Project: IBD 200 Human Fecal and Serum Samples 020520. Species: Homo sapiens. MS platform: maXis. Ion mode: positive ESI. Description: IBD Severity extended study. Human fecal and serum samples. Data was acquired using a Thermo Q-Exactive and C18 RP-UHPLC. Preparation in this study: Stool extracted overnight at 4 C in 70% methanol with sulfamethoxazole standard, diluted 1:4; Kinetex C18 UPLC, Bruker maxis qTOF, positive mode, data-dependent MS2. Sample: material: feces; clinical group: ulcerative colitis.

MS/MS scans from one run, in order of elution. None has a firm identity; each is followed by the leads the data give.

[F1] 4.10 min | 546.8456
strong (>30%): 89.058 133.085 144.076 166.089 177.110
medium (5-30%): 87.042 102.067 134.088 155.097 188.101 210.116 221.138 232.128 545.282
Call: By mass alone: 89.058 C4H9O2+, 87.042 C4H7O2+. Possible markers: 89.058 (polyethylene glycol unit).

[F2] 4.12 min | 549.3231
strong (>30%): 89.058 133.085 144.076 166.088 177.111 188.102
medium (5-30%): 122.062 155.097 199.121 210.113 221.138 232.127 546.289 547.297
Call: By mass alone: 89.058 C4H9O2+. Possible markers: 89.058 (polyethylene glycol unit). Candidate ion formulas, none certain: C26H49N2O8S+, score 0.08.

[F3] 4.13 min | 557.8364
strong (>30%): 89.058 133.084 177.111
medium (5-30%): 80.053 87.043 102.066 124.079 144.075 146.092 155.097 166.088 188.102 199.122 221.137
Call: By mass alone: 89.058 C4H9O2+, 87.043 C4H7O2+. Possible markers: 89.058 (polyethylene glycol unit).

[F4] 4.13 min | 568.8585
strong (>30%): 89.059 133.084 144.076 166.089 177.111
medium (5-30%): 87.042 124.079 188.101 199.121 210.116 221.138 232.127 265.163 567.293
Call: By mass alone: 89.059 C4H9O2+, 87.042 C4H7O2+. Possible markers: 89.059 (polyethylene glycol unit).

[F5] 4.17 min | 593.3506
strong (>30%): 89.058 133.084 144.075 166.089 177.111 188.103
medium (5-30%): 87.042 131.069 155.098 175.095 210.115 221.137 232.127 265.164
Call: By mass alone: 89.058 C4H9O2+, 87.042 C4H7O2+. Possible markers: 89.058 (polyethylene glycol unit).

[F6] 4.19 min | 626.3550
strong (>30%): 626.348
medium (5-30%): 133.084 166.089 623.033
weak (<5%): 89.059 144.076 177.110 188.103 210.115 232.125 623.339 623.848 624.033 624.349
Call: Tentative composition C33H48N5O7+. This ion alone may not settle the call.

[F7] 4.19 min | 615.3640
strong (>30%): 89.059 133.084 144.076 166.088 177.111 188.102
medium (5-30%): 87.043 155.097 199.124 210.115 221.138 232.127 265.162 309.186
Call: By mass alone: 89.059 C4H9O2+, 87.043 C4H7O2+. Possible markers: 89.059 (polyethylene glycol unit).

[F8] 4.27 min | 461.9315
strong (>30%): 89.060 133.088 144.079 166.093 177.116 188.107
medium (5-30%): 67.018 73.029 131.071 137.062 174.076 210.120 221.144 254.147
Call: By mass alone: 89.060 C4H9O2+, 73.029 C3H5O2+. Possible markers: 89.060 (polyethylene glycol unit).
